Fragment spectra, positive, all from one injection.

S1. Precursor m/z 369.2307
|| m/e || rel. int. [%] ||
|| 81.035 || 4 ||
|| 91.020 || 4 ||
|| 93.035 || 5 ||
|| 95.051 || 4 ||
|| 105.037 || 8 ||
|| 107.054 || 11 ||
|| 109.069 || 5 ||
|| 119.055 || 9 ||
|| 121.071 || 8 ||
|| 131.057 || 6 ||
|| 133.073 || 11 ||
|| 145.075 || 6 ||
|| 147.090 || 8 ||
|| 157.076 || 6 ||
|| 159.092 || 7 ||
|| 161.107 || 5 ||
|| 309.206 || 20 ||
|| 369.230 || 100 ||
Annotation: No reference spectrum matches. No confident formula. Small ions: 157.076 C10H9N2+. It comes off at 6.6 min.

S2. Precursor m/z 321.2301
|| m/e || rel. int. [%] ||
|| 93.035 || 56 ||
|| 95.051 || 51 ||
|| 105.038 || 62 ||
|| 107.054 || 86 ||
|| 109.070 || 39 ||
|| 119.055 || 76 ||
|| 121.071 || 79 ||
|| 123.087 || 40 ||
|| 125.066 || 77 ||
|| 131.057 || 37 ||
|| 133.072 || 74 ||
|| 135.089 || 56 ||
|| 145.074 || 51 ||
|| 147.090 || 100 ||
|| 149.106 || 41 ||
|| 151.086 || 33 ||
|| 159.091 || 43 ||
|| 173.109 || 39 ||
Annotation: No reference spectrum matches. No confident formula. Small ions: 151.086 C8H11N2O+. It comes off at 6.1 min.

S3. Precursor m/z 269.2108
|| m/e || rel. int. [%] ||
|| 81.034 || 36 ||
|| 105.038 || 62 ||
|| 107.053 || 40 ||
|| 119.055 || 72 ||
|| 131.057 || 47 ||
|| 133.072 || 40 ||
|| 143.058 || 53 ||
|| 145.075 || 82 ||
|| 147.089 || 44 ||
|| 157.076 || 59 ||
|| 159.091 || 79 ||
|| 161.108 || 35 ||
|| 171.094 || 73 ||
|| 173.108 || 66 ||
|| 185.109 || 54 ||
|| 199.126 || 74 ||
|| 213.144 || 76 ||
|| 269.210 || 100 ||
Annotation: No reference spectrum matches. No confident formula. Small ions: 81.034 C5H5O+. It comes off at 6.4 min.

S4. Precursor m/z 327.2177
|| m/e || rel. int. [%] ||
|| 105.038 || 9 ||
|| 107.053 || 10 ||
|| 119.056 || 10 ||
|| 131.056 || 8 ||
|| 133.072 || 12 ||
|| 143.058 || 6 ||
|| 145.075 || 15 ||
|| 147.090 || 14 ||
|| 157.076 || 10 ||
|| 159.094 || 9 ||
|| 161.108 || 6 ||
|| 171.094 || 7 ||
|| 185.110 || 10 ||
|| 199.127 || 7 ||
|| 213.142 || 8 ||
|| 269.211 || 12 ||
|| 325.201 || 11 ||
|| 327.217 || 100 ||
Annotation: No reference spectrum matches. No confident formula. Small ions: 157.076 C10H9N2+. It comes off at 6.1 min.

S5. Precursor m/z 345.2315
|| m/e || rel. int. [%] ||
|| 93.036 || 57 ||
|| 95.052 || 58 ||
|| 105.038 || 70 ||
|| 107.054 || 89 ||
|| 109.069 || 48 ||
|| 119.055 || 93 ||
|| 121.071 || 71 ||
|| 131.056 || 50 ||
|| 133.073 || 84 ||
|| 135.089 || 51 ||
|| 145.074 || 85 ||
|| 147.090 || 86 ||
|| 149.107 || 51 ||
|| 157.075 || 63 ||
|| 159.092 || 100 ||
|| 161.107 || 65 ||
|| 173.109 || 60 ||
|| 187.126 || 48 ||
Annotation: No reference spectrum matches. No confident formula. Small ions: 157.075 C10H9N2+. It comes off at 6.0 min.

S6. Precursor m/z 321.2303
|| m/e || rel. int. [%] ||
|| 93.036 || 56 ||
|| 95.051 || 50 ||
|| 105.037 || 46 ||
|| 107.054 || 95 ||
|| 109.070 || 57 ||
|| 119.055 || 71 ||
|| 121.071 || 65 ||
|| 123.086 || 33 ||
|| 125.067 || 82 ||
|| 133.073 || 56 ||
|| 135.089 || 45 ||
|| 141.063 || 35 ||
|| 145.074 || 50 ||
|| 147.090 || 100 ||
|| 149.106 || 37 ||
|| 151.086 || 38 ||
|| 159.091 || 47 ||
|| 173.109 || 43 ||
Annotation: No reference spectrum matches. No confident formula. It comes off at 6.5 min.

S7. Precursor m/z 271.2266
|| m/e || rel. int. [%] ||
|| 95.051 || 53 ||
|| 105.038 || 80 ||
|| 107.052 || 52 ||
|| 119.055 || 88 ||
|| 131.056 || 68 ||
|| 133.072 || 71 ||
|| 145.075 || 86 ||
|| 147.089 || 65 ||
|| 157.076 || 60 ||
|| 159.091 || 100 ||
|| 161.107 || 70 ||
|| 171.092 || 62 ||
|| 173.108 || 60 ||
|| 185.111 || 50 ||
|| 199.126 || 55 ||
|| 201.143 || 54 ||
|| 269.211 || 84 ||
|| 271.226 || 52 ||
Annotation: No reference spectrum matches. No confident formula. It comes off at 6.5 min.

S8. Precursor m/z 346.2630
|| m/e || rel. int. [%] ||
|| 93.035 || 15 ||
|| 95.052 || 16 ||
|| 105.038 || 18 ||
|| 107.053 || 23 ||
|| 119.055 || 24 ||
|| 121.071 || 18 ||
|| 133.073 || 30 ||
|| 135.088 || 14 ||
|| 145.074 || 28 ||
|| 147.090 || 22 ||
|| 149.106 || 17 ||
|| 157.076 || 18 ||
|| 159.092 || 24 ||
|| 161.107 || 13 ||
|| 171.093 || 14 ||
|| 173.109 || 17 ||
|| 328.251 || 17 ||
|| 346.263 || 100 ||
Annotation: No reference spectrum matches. No confident formula. Precursor loses H2O to 328.251. It comes off at 6.1 min.

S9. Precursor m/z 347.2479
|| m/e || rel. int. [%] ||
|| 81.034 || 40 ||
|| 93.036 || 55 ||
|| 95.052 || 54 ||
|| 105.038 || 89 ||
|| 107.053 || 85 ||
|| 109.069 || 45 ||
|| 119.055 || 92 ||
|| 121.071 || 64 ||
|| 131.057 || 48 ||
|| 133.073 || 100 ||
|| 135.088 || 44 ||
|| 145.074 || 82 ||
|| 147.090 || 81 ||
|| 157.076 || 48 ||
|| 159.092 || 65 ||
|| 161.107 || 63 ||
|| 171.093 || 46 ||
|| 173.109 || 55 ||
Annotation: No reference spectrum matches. No confident formula. Small ions: 157.076 C10H9N2+, 81.034 C5H5O+. It comes off at 6.6 min.

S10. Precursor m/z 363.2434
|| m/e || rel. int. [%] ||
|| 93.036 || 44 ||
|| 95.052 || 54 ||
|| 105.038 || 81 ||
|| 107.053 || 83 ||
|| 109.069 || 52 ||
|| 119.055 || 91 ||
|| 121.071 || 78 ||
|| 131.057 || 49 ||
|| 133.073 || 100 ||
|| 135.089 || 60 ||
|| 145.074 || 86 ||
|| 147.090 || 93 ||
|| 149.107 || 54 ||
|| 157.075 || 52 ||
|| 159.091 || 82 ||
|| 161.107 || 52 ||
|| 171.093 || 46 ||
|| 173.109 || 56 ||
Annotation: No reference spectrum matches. No confident formula. It comes off at 6.0 min.

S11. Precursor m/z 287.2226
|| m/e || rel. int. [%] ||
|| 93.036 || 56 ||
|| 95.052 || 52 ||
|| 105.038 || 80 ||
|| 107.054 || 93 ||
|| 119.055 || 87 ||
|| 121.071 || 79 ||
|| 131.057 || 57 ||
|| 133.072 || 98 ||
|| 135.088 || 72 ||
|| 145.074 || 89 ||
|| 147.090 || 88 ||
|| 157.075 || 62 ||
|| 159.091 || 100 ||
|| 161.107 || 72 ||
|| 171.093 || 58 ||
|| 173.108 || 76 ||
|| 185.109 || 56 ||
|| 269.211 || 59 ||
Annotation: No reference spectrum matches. No confident formula. Precursor loses H2O to 269.211. Small ions: 157.075 C10H9N2+. It comes off at 6.0 min.

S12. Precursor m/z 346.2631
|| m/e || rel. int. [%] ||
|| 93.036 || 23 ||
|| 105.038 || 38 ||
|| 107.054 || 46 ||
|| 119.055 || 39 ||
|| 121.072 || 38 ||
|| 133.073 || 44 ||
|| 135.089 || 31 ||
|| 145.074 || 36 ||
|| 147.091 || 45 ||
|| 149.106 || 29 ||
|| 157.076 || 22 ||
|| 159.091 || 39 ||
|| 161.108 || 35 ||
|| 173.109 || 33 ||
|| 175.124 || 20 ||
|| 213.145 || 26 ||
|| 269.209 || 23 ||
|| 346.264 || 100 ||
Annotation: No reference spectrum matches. No confident formula. It comes off at 6.5 min.

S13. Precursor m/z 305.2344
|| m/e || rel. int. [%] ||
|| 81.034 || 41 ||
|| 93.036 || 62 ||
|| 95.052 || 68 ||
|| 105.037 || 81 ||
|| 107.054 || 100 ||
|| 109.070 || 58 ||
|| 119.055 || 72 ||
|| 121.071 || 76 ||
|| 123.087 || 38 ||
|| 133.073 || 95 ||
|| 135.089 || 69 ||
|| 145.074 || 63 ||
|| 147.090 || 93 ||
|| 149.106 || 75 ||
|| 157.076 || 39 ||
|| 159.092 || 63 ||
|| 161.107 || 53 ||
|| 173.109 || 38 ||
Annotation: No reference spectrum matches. No confident formula. Small ions: 81.034 C5H5O+. It comes off at 6.0 min.

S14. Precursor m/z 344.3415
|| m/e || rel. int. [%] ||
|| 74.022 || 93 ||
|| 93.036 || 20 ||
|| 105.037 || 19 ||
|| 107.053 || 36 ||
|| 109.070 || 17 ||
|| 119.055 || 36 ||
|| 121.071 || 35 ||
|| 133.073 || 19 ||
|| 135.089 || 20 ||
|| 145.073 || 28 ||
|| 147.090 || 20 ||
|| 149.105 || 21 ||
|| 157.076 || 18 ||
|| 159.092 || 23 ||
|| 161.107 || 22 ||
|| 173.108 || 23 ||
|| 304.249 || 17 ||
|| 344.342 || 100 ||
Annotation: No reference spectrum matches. No confident formula. It comes off at 6.7 min.

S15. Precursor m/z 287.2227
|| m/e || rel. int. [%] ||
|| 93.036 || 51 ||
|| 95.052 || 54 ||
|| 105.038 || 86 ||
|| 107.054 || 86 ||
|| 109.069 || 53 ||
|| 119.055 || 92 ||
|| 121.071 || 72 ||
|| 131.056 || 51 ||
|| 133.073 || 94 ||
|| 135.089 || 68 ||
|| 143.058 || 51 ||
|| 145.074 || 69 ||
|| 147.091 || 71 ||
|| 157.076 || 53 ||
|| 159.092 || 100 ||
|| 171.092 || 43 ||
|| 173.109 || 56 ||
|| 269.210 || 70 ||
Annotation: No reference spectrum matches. No confident formula. Small ions: 157.076 C10H9N2+. It comes off at 6.7 min.

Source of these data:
Source: Sarcophyton glaucum
MS platform: maXis
Strain: S. glaucum clade D
Extract: dichloromethane-methanol (1:1)
Latitude and longitude as deposited: 7.34 N, 134.43 E
Setting: Pinchers
Method: C18 reverse phase, ESI positive, maXis
Material: soft coral crude extract
Project: Sarcophyton coral samples from Palau
MassIVE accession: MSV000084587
